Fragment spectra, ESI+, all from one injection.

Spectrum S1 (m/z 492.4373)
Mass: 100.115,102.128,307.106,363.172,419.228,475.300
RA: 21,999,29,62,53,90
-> Fragments with one fitting formula: 102.128 C6H16N+. Tentative formulas, best first: C31H58NO3+ 0.38. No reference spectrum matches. Observed at 3.6 min.

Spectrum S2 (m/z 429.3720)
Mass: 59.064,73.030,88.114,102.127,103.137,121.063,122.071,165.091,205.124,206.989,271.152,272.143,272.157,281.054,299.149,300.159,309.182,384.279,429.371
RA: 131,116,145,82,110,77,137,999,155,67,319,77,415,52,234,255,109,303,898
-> Fragments with one fitting formula: 122.071 C6H8N3+, 102.127 C6H16N+. No formula scored well. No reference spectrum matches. Observed at 3.6 min.

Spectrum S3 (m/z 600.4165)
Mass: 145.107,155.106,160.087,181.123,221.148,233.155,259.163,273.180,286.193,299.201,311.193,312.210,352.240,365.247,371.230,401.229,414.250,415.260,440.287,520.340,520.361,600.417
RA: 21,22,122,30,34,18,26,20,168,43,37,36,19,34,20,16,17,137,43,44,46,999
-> No formula scored well. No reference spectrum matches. Observed at 3.8 min.

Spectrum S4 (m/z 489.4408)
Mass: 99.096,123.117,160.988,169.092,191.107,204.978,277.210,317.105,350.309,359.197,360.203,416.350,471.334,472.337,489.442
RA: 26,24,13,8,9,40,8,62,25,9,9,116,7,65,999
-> Tentative composition C31H57N2O2+. Observed at 4.2 min.

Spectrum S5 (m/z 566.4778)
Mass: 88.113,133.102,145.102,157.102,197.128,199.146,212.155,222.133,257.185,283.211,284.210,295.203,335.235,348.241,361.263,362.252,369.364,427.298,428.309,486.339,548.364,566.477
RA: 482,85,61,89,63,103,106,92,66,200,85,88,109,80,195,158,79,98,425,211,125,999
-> Fragments with one fitting formula: 157.102 C12H13+, 145.102 C11H13+, 88.113 C5H14N+. No formula scored well. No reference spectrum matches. Observed at 4.2 min.

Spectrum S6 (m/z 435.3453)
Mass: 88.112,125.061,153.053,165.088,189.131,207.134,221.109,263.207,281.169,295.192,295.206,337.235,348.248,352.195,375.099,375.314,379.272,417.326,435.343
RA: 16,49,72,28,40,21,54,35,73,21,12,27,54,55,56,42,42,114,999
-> Fragments with one fitting formula: 125.061 C7H9O2+, 88.112 C5H14N+. No formula scored well. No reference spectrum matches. Observed at 4.3 min.

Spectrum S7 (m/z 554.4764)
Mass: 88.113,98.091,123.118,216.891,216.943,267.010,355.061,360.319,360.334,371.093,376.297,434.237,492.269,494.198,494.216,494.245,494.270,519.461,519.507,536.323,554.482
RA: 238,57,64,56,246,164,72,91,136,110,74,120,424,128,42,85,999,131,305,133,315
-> Fragments with one fitting formula: 123.118 C9H15+, 88.113 C5H14N+. No formula scored well. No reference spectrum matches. Observed at 4.5 min.

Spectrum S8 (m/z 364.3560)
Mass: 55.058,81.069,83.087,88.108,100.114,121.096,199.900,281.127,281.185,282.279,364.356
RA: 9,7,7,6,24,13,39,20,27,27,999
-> Tentative composition C24H46NO+. Observed at 4.6 min.

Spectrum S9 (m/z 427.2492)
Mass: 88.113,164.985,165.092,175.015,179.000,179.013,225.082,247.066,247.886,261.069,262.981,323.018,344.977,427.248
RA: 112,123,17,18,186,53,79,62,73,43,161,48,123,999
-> Fragments with one fitting formula: 165.092 C10H13O2+, 88.113 C5H14N+. No formula scored well. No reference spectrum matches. Observed at 4.6 min.

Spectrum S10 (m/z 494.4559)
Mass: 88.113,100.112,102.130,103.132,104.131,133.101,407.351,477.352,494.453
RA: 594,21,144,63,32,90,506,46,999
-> Tentative formulas, best first: C31H60NO3+ 0.78. If C31H60NO3+: main product ions: 407.351 C26H47O3+, 133.101 C10H13+, 88.113 C5H14N+. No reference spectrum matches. Observed at 4.7 min.

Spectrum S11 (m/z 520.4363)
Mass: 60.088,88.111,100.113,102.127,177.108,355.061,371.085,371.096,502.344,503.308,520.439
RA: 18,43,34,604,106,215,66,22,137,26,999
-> Fragments with one fitting formula: 102.127 C6H16N+, 100.113 C6H14N+. No formula scored well. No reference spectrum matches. Observed at 4.7 min.

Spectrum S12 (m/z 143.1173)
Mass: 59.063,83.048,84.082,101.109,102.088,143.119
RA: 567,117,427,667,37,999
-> Tentative composition C7H15N2O+. This spectrum alone may not be enough to confirm it. Observed at 4.7 min.

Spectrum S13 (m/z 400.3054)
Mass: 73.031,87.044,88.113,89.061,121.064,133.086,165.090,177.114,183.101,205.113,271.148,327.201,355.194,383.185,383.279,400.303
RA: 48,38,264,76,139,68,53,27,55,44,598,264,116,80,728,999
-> Tentative composition C22H42NO5+. This spectrum alone may not be enough to confirm it. Observed at 4.8 min.

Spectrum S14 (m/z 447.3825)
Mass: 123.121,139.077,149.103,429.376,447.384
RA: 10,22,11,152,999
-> Tentative composition C29H51O3+. Observed at 4.8 min.

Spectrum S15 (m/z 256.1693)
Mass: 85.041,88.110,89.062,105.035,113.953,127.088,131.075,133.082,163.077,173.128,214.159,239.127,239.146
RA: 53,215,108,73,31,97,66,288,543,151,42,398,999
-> Tentative composition C17H22NO+. This spectrum alone may not be enough to confirm it. Some main peaks are unassigned, so the spectrum may be mixed. Observed at 4.9 min.

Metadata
Species: Homo sapiens
Treatment: before acute exercise
Material: subcutaneous adipose tissue
Method: QTOF positive mode
Study: Metabolomics Workbench ST000777 - GNPS - Metabolic Adaptations to Chronic and Acute Exercise in Overweight Adults (ATX-Study) preliminary data
Tags: Metabolomics Workbench, ST000777, MS analysis
